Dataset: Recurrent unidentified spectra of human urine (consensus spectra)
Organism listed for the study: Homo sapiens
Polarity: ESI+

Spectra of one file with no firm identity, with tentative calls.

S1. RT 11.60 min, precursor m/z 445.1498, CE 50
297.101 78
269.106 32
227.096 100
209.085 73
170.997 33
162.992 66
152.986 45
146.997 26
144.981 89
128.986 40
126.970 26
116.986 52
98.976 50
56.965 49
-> Tentative composition C18H28NaO11+. What was isolated is the M+2 isotope of that ion.

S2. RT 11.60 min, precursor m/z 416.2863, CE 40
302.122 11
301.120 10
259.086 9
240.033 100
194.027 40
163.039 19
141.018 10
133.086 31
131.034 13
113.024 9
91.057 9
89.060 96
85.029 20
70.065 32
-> Low-mass fragments fit 141.018 C6H5O4+, 133.086 C6H13O3+, 131.034 C5H7O4+, 113.024 C5H5O3+, 89.060 C4H9O2+, 85.029 C4H5O2+, 70.065 C4H8N+. Possible markers: 133.086 (polyethylene glycol unit), 89.060 (polyethylene glycol unit), 70.065 (proline immonium). No formula scored well. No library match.

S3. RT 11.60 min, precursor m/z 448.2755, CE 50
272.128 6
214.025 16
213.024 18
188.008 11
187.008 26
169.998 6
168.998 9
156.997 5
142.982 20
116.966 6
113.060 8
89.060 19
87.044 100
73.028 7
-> Low-mass fragments fit 113.060 C6H9O2+, 89.060 C4H9O2+, 87.044 C4H7O2+, 73.028 C3H5O2+. Possible markers: 89.060 (polyethylene glycol unit). No formula scored well. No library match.

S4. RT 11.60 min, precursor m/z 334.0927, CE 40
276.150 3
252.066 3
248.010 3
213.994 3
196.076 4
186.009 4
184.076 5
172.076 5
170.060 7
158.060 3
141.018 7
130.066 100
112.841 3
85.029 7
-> Tentative composition C16H16NO7+.
Fragment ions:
  196.076: C13H10NO+
  184.076: C12H10NO+
  172.076: C11H10NO+
  170.060: C11H8NO+
  141.018: C6H5O4+
  130.066: C9H8N+
  85.029: C4H5O2+

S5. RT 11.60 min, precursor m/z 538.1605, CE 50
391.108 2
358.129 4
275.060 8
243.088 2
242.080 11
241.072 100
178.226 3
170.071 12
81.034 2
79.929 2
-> C22H28N5O9S+; most likely C22H27N5O9S as [M+H]+. No structure assigned. A better scan would help confirm this.
Fragment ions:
  241.072: C12H9N4O2+
Structure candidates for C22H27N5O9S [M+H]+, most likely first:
  CC(=O)NC(CSCc1cc2c(cc1C)nc1c(=O)[nH]c(=O)nc-1n2CC(O)C(O)C(O)CO)C(=O)O (in silico): 10%
  other: 90%

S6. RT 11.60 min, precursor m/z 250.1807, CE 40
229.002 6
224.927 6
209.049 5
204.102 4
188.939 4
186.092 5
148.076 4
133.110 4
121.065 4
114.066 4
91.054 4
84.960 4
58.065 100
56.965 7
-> Tentatively N,O-Desmethyltramadol, CN(C)CC1CCCCC1(O)c1cccc(O)c1 (C15H23NO2, [M+H]+). A better scan would help confirm this.
Fragment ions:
  148.076: C9H10NO+
  91.054: C7H7+
  58.065: C3H8N+
Structure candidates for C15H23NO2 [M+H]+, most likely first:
  N,O-Desmethyltramadol, CN(C)CC1CCCCC1(O)c1cccc(O)c1: 67%
  other: 33%

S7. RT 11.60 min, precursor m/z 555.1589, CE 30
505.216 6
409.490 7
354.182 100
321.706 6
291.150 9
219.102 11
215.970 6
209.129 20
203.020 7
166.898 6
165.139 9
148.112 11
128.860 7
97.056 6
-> Low-mass fragments fit 165.139 C10H17N2+, 148.112 C10H14N+. No formula scored well. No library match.

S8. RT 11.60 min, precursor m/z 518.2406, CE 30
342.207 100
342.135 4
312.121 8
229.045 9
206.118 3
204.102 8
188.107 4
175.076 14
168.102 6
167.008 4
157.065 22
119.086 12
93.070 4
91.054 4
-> C27H36NO9+; most likely C27H35NO9 as [M+H]+. No structure assigned.
Fragment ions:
  342.207: C21H28NO3+
  204.102: C12H14NO2+
  188.107: C12H14NO+
  175.076: C11H11O2+
  168.102: C9H14NO2+
  157.065: C11H9O+
  119.086: C9H11+
  91.054: C7H7+

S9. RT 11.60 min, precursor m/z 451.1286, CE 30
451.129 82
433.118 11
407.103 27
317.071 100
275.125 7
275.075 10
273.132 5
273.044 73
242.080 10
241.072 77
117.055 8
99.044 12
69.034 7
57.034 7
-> Mass differences fit H2O to 433.118. Formula candidates: C19H23N4O7S+ (85% of fragment height). Top candidate: [M+H]+ of C19H22N4O7S. Under C19H23N4O7S+: peaks explained: 433.118 C19H21N4O6S+, 407.103 C17H19N4O6S+, 317.071 C14H13N4O3S+, 275.125 C11H19N2O6+, 273.132 C17H21OS+, 273.044 C12H9N4O2S+, 242.080 C6H16N3O5S+, 241.072 C12H9N4O2+, 117.055 C5H9O3+, 99.044 C5H7O2+, 69.034 C4H5O+, 57.034 C3H5O+. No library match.

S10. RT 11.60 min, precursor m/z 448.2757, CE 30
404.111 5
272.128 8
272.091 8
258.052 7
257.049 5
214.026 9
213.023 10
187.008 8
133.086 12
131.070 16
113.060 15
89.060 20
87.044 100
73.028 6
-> Tentative composition C18H42NO11+.
Fragment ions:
  187.008: C3H7O9+
  133.086: C6H13O3+
  131.070: C6H11O3+
  113.060: C6H9O2+
  89.060: C4H9O2+
  87.044: C4H7O2+
  73.028: C3H5O2+

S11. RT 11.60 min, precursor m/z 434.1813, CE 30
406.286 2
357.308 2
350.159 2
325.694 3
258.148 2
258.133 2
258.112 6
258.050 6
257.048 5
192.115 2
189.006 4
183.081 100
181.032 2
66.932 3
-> Tentative composition C22H28NO8+. A better scan would help confirm this.
Fragment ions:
  258.112: C15H16NO3+
  183.081: C13H11O+

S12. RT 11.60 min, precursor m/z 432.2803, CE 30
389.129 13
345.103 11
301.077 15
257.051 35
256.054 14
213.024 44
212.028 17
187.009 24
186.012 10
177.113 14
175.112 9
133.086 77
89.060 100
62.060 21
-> Tentative composition C18H42NO10+. This spectrum alone may not be enough to confirm it.
Fragment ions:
  213.024: C5H9O9+
  187.009: C3H7O9+
  177.113: C8H17O4+
  175.112: C12H15O+
  133.086: C6H13O3+
  89.060: C4H9O2+

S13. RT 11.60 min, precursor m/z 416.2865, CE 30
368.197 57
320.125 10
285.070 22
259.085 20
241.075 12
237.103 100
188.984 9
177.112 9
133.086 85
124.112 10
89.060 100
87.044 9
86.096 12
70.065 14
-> Low-mass fragments fit 133.086 C6H13O3+, 124.112 C8H14N+, 89.060 C4H9O2+, 87.044 C4H7O2+, 86.096 C5H12N+, 70.065 C4H8N+. Possible markers: 133.086 (polyethylene glycol unit), 89.060 (polyethylene glycol unit). No formula scored well. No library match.

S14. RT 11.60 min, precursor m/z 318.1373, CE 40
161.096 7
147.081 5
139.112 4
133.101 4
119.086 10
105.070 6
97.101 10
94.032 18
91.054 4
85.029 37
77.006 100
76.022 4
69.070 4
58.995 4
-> Formula candidates: C14H24NO5S+ (100% of fragment height). Top candidate: [M+H]+ of C14H23NO5S. Under C14H24NO5S+: peaks explained: 161.096 C11H13O+, 147.081 C10H11O+, 119.086 C9H11+, 105.070 C8H9+, 97.101 C7H13+, 94.032 C2H8NOS+, 91.054 C7H7+, 85.029 C4H5O2+, 77.006 C2H5OS+. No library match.

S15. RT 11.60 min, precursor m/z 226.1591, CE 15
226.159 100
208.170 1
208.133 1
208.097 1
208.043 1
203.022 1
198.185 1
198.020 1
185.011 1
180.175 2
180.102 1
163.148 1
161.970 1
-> Composition C16H20N+; not identified further. A better scan would help confirm this.

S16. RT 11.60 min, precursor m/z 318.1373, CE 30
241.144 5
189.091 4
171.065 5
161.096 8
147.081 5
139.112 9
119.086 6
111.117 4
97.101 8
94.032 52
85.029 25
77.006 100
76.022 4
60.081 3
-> Formula candidates: C14H24NO5S+ (100% of fragment height). Top candidate: [M+H]+ of C14H23NO5S. Under C14H24NO5S+: fragments: 241.144 C13H21O4+, 171.065 C8H11O4+, 161.096 C11H13O+, 147.081 C10H11O+, 139.112 C9H15O+, 119.086 C9H11+, 97.101 C7H13+, 94.032 C2H8NOS+, 85.029 C4H5O2+, 77.006 C2H5OS+. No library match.

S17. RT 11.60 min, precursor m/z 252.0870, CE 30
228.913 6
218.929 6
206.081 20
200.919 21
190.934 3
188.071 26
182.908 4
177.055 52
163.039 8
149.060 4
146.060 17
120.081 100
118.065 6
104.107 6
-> Tentatively n-carboxyacetyl-d-phenylalanine, O=C(O)CC(=O)NC(Cc1ccccc1)C(=O)O (C12H13NO5, [M+H]+).
Fragment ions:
  206.081: C11H12NO3+
  188.071: C11H10NO2+
  177.055: C10H9O3+
  163.039: C9H7O3+
  146.060: C9H8NO+
  120.081: C8H10N+
  118.065: C8H8N+
Structure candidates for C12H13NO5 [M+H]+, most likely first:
  n-carboxyacetyl-d-phenylalanine, O=C(O)CC(=O)NC(Cc1ccccc1)C(=O)O: 69%
  other: 31%

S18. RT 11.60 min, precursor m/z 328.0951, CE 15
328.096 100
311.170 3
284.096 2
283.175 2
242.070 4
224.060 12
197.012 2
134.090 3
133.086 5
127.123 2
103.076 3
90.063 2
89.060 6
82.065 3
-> Low-mass fragments fit 133.086 C6H13O3+, 127.123 C7H15N2+, 103.076 C5H11O2+, 89.060 C4H9O2+, 82.065 C5H8N+. Possible markers: 133.086 (polyethylene glycol unit), 89.060 (polyethylene glycol unit). Formula candidates: C14H19NO6P+ (58% of fragment height); C15H19ClNO5+ (58% of fragment height). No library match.

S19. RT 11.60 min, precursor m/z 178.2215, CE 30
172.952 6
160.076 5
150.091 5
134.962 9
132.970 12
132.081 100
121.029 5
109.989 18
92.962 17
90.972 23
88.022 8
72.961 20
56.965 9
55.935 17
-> No formula scored well. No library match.

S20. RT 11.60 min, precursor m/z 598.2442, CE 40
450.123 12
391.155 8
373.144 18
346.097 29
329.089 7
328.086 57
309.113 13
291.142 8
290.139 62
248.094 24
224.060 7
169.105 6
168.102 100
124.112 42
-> Low-mass fragments fit 168.102 C9H14NO2+, 124.112 C8H14N+. No formula scored well. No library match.

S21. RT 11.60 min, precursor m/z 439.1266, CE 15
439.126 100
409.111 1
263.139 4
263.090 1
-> Likely iron adduct ion: FeC16H31O10+. A better scan would help confirm this.

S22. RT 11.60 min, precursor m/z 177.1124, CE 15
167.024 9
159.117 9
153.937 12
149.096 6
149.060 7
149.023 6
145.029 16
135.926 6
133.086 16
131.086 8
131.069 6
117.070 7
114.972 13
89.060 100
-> The ion at 89.060 would be the monomer if this is a proton-bound dimer. Low-mass fragments fit 133.086 C6H13O3+, 89.060 C4H9O2+. Possible markers: 133.086 (polyethylene glycol unit), 89.060 (polyethylene glycol unit). Formula candidates: C8H17O4+ (32% of fragment height). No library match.

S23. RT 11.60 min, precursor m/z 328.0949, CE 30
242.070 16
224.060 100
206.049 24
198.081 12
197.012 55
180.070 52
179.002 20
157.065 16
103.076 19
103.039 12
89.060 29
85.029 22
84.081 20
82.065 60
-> Low-mass fragments fit 103.076 C5H11O2+, 103.039 C4H7O3+, 89.060 C4H9O2+, 85.029 C4H5O2+, 84.081 C5H10N+, 82.065 C5H8N+. Possible markers: 89.060 (polyethylene glycol unit), 84.081 (lysine or pipecolate immonium). No formula scored well. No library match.

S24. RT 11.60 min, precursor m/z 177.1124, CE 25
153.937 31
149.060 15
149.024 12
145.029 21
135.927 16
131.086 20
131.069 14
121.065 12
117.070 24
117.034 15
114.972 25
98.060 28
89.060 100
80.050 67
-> The ion at 89.060 would be the monomer if this is a proton-bound dimer. Low-mass fragments fit 98.060 C5H8NO+, 89.060 C4H9O2+, 80.050 C5H6N+. Possible markers: 89.060 (polyethylene glycol unit). No formula scored well. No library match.

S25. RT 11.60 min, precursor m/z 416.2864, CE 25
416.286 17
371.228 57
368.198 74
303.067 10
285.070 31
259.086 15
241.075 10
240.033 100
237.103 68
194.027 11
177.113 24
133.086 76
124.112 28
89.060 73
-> Mass differences fit C2H7N to 371.228. Low-mass fragments fit 133.086 C6H13O3+, 124.112 C8H14N+, 89.060 C4H9O2+. Possible markers: 133.086 (polyethylene glycol unit), 89.060 (polyethylene glycol unit). No formula scored well. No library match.

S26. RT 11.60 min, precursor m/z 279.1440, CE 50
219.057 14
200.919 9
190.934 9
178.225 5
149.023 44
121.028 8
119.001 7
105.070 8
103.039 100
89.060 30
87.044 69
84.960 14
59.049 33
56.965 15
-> C12H23O7+; most likely C12H22O7 as [M+H]+. No structure assigned.
Fragment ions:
  149.023: C8H5O3+
  121.028: C7H5O2+
  105.070: C8H9+
  103.039: C4H7O3+
  89.060: C4H9O2+
  87.044: C4H7O2+
  59.049: C3H7O+

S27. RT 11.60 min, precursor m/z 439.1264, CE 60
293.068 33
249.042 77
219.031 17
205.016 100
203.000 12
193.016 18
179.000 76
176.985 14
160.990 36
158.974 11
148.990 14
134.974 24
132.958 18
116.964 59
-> Likely iron adduct ion: FeC16H31O10+.

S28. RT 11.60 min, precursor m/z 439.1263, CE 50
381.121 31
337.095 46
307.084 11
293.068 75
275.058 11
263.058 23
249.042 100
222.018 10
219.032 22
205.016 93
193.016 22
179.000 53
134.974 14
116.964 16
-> Likely iron adduct ion: FeC16H31O10+. A better scan would help confirm this.

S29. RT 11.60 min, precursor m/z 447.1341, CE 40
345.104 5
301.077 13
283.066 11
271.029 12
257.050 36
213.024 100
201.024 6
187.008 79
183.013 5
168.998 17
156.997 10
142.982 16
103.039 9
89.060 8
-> Mass differences fit C6H10O4 to 301.077. Low-mass fragments fit 103.039 C4H7O3+, 89.060 C4H9O2+. No formula scored well. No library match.
